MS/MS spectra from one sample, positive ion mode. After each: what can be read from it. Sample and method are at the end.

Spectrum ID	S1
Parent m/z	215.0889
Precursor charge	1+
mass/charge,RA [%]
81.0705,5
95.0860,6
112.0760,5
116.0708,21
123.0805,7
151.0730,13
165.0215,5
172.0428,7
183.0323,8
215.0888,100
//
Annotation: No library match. Formula: undetermined. Precursor loses CH2O2 + H2O to 151.0730. Small ions: 112.0760 C6H10NO+. tR 71 s.

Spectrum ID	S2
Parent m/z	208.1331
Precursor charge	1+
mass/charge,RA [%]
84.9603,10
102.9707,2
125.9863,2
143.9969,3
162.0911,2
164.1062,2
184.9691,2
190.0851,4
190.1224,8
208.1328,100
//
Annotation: Tentative composition C12H18NO2+. A better scan would help confirm this. tR 60 s.

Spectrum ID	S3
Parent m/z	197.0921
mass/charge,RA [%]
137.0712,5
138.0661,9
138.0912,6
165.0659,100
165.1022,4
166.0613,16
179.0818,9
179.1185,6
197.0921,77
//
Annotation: Ion formula C9H13N2O3+; adduct and structure open. A better scan would help confirm this. tR 83 s.
Assigned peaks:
  m/z 137.0712 C7H9N2O+ (loss of C2H4O2)
  m/z 138.0912 C8H12NO+ (loss of CHNO2)
  m/z 165.0659 C8H9N2O2+ (loss of CH4O)
  m/z 179.0818 C9H11N2O2+ (loss of H2O)
  m/z 197.0921 C9H13N2O3+ precursor

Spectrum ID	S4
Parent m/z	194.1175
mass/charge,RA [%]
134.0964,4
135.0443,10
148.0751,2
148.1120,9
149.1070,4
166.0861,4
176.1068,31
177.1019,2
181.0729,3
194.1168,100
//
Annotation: Ion C11H16NO2+, likely [M+H]+ of C11H15NO2; structure open. tR 86 s.
Assigned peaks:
  m/z 134.0964 C9H12N+ (loss of C2H4O2)
  m/z 135.0443 C8H7O2+ (loss of C3H9N)
  m/z 148.0751 C9H10NO+ (loss of C2H6O)
  m/z 148.1120 C10H14N+ (loss of CH2O2)
  m/z 166.0861 C9H12NO2+ (loss of C2H4)
  m/z 176.1068 C11H14NO+ (loss of H2O)
  m/z 194.1168 C11H16NO2+ precursor

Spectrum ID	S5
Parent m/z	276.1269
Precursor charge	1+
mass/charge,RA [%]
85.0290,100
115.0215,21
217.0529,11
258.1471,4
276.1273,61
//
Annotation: Tentative composition C12H22NO4S+. tR 128 s.
Assigned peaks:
  m/z 85.0290 C4H5O2+
  m/z 115.0215 C5H7OS+
  m/z 217.0529 C9H13O4S+ (loss of C3H9N)
  m/z 276.1273 C12H22NO4S+ precursor

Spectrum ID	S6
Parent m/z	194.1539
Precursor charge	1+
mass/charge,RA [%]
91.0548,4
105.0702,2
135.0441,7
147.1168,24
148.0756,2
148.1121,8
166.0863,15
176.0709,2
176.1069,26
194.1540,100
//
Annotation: Ion C12H20NO+, likely [M+H]+ of C12H19NO; structure open. tR 112 s.

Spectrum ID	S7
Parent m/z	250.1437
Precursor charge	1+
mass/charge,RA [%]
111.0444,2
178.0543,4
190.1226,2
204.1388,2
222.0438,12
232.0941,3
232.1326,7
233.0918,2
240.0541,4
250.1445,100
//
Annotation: Tentative composition C14H20NO3+. tR 84 s.

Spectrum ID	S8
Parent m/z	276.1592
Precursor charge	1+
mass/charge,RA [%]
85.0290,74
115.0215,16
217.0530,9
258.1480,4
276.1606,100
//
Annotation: Tentative composition C16H22NO3+. tR 134 s.
Assigned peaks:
  m/z 85.0290 C4H5O2+
  m/z 276.1606 C16H22NO3+ precursor

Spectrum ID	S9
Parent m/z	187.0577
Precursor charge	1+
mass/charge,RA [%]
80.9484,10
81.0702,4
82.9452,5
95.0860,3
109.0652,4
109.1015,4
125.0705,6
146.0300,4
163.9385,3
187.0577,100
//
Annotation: Tentative composition C6H12NaO5+. A better scan would help confirm this. tR 45 s.

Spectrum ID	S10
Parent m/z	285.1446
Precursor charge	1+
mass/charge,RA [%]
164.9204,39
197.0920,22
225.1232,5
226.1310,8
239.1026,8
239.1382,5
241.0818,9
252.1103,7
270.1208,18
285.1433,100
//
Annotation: [M+H]+ of C13H20N2O5, probably Palythene, CC=CNC1=C(OC)C(=NCC(=O)O)CC(O)(CO)C1. Class: Carboxylic acids and derivatives. tR 40 s.
Assigned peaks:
  m/z 197.0920 C9H13N2O3+ (loss of C4H8O2)
  m/z 225.1232 C11H17N2O3+ (loss of C2H4O2)
  m/z 226.1310 C11H18N2O3+•
  m/z 239.1026 C11H15N2O4+ (loss of C2H6O)
  m/z 241.0818 C10H13N2O5+ (loss of C3H8)
  m/z 252.1103 C12H16N2O4+•
  m/z 270.1208 C12H18N2O5+•
  m/z 285.1433 C13H21N2O5+ precursor
Candidates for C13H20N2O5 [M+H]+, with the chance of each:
  Palythene, CC=CNC1=C(OC)C(=NCC(=O)O)CC(O)(CO)C1 74%
  something else 26%

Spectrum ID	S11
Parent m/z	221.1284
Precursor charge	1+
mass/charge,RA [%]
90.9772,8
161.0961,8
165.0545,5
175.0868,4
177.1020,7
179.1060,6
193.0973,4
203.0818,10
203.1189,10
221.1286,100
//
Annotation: Ion formula C12H17N2O2+; adduct and structure open. tR 113 s.
Assigned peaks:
  m/z 161.0961 C11H13O+ (loss of CH4N2O)
  m/z 175.0868 C10H11N2O+ (loss of C2H6O)
  m/z 177.1020 C10H13N2O+ (loss of C2H4O)
  m/z 179.1060 C11H15O2+ (loss of CH2N2)
  m/z 193.0973 C10H13N2O2+ (loss of C2H4)
  m/z 203.1189 C12H15N2O+ (loss of H2O)
  m/z 221.1286 C12H17N2O2+ precursor

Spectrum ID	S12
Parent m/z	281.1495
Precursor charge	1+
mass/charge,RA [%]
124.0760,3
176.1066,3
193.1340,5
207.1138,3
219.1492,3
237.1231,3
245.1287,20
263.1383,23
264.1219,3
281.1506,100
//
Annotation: Ion formula C14H21N2O4+; adduct and structure open. tR 130 s.
Assigned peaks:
  m/z 124.0760 C7H10NO+
  m/z 176.1066 C11H14NO+
  m/z 193.1340 C11H17N2O+ (loss of C3H4O3)
  m/z 207.1138 C11H15N2O2+ (loss of C3H6O2)
  m/z 219.1492 C13H19N2O+ (loss of CH2O3)
  m/z 237.1231 C12H17N2O3+ (loss of C2H4O)
  m/z 245.1287 C14H17N2O2+ (loss of 2 H2O)
  m/z 281.1506 C14H21N2O4+ precursor
Candidates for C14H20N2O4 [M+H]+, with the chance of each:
  NCCCC(NC(Cc1ccccc1)C(=O)O)C(=O)O 15%
  2,5-bis(propylamino)terephthalic acid, CCCNc1cc(C(=O)O)c(NCCC)cc1C(=O)O 9%
  something else 76%

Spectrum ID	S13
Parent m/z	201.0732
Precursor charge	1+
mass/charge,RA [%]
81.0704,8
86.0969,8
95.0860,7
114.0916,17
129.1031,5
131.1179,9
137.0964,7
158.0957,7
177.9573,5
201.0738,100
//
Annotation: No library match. Formula: undetermined. tR 68 s.

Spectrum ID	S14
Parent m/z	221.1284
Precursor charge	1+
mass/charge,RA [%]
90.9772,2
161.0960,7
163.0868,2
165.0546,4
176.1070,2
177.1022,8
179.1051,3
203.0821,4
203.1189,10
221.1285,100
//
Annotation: Ion formula C12H17N2O2+; adduct and structure open. A better scan would help confirm this. tR 132 s.
Assigned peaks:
  m/z 161.0960 C11H13O+ (loss of CH4N2O)
  m/z 163.0868 C9H11N2O+ (loss of C3H6O)
  m/z 176.1070 C11H14NO+ (loss of CH3NO)
  m/z 177.1022 C10H13N2O+ (loss of C2H4O)
  m/z 203.1189 C12H15N2O+ (loss of H2O)
  m/z 221.1285 C12H17N2O2+ precursor

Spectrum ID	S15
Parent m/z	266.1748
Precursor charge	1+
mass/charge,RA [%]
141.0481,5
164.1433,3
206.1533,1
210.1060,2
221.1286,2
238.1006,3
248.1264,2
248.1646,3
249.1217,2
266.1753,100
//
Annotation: Ion formula C15H24NO3+; adduct and structure open. tR 111 s.

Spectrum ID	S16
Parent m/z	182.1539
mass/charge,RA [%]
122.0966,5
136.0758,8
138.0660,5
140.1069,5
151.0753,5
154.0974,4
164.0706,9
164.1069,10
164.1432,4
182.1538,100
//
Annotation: Tentative composition C11H20NO+. tR 79 s.

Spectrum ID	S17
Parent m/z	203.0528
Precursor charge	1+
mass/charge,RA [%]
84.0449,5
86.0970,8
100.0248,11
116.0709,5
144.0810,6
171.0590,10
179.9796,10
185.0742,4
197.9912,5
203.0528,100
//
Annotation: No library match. Formula: undetermined. Small ions: 84.0449 C4H6NO+. Commonly read as 84.0449 (glutamate or glutamine fragment), though other structures fit. tR 38 s.

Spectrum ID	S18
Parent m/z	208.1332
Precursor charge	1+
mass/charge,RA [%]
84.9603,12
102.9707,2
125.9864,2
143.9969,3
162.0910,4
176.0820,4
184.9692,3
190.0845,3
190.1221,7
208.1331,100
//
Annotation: Tentative composition C12H18NO2+. This spectrum alone may not be enough to confirm it. tR 73 s.

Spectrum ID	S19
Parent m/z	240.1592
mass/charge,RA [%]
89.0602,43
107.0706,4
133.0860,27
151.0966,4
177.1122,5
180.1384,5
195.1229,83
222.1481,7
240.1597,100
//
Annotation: Tentative composition C13H22NO3+. Another ion of the same compound would help confirm this. tR 96 s.

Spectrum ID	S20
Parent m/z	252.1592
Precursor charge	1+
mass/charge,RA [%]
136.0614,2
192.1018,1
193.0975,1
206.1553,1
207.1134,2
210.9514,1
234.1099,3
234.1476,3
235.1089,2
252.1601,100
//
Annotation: Ion formula C14H22NO3+; adduct and structure open. tR 82 s.
Assigned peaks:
  m/z 192.1018 C11H14NO2+ (loss of C3H8O)
  m/z 206.1553 C13H20NO+ (loss of CH2O2)
  m/z 252.1601 C14H22NO3+ precursor

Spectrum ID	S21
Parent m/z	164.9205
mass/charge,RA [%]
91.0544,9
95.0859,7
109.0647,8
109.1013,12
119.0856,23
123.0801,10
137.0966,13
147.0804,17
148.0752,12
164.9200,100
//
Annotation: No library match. Formula: undetermined. tR 48 s.

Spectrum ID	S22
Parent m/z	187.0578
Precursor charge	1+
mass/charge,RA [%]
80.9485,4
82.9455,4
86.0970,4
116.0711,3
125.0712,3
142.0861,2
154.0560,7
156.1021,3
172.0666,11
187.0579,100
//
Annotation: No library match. Formula: undetermined. tR 39 s.

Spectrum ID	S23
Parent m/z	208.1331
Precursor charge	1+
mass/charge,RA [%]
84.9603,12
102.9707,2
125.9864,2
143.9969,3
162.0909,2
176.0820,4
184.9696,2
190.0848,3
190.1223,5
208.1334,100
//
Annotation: Tentative composition C12H18NO2+. This spectrum alone may not be enough to confirm it. tR 79 s.

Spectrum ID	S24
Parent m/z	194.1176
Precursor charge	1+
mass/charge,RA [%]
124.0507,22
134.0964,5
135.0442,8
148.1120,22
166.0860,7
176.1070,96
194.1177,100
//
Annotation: Ion C11H16NO2+, likely [M+H]+ of C11H15NO2; structure open. tR 135 s.
Assigned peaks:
  m/z 134.0964 C9H12N+ (loss of C2H4O2)
  m/z 135.0442 C8H7O2+ (loss of C3H9N)
  m/z 148.1120 C10H14N+ (loss of CH2O2)
  m/z 166.0860 C9H12NO2+ (loss of C2H4)
  m/z 176.1070 C11H14NO+ (loss of H2O)
  m/z 194.1177 C11H16NO2+ precursor

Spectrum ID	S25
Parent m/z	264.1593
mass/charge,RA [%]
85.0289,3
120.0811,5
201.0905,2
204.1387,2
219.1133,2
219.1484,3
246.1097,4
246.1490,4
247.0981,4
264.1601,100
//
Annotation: Ion C15H22NO3+, likely [M+H]+ of C15H21NO3; structure open. tR 128 s.
Assigned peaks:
  m/z 85.0289 C4H5O2+
  m/z 120.0811 C8H10N+
  m/z 201.0905 C13H13O2+ (loss of C2H9NO)
  m/z 204.1387 C13H18NO+ (loss of C2H4O2)
  m/z 246.1490 C15H20NO2+ (loss of H2O)
  m/z 264.1601 C15H22NO3+ precursor

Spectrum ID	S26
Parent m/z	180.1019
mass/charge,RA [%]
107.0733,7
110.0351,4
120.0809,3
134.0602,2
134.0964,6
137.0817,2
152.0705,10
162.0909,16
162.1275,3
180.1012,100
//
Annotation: Ion C10H14NO2+, likely [M+H]+ of C10H13NO2; structure open. tR 59 s.
Assigned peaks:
  m/z 107.0733 C7H9N+•
  m/z 120.0809 C8H10N+ (loss of C2H4O2)
  m/z 134.0602 C8H8NO+ (loss of C2H6O)
  m/z 134.0964 C9H12N+ (loss of CH2O2)
  m/z 152.0705 C8H10NO2+ (loss of C2H4)
  m/z 162.0909 C10H12NO+ (loss of H2O)
  m/z 180.1012 C10H14NO2+ precursor

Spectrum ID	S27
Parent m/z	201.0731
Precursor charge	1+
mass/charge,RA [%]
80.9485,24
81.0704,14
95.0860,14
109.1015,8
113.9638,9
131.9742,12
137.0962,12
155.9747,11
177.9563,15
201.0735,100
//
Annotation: Tentative composition C7H14NaO5+. A better scan would help confirm this. tR 50 s.

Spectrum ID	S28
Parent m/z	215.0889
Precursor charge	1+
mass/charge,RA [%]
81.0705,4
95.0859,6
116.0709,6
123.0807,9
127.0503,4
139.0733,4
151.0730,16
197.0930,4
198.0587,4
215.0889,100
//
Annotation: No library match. Formula: undetermined. Precursor loses CH2O2 + H2O to 151.0730. tR 76 s.

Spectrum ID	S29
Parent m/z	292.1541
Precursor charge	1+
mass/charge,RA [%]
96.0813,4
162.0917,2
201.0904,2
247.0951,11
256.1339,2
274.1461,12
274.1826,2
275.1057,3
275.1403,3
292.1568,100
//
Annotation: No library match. Formula: undetermined. Precursor loses 2 H2O to 256.1339, C3H9NO2 to 201.0904. Small ions: 96.0813 C6H10N+. tR 131 s.

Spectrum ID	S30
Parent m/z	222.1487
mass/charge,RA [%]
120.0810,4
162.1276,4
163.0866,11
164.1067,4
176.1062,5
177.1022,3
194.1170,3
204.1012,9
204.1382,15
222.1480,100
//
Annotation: Tentative composition C13H20NO2+. tR 115 s.

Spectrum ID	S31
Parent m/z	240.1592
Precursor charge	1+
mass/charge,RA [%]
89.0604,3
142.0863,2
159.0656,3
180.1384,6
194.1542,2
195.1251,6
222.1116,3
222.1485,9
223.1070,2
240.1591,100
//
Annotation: Ion C13H22NO3+, likely [M+H]+ of C13H21NO3; structure open. tR 108 s.
Assigned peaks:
  m/z 142.0863 C7H12NO2+ (loss of C6H10O)
  m/z 180.1384 C11H18NO+ (loss of C2H4O2)
  m/z 194.1542 C12H20NO+ (loss of CH2O2)
  m/z 195.1251 C11H17NO2+•
  m/z 222.1485 C13H20NO2+ (loss of H2O)
  m/z 240.1591 C13H22NO3+ precursor

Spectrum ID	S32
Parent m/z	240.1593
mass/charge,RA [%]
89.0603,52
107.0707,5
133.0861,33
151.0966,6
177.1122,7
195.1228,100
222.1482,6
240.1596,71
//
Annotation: Ion formula C13H22NO3+; adduct and structure open. A better scan would help confirm this. tR 102 s.

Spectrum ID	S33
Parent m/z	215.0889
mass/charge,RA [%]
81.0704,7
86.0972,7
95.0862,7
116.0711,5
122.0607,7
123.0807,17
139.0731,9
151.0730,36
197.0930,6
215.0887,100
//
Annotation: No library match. Formula: undetermined. Precursor loses CH2O2 + H2O to 151.0730. tR 83 s.

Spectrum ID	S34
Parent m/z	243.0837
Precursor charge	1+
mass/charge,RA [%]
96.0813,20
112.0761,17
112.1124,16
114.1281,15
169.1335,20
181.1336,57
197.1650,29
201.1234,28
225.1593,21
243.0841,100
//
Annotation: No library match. Formula: undetermined. Small ions: 112.0761 C6H10NO+. tR 73 s.

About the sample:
Source given for the study: environmental samples
Acquired on: Q Exactive
Sample: treatment: xenobiotic mix spike; time: 20 h; material: seawater extracted on PPL resin; dose: 100 ng; storage ph: 7; setting: coastal seawater pier
Title: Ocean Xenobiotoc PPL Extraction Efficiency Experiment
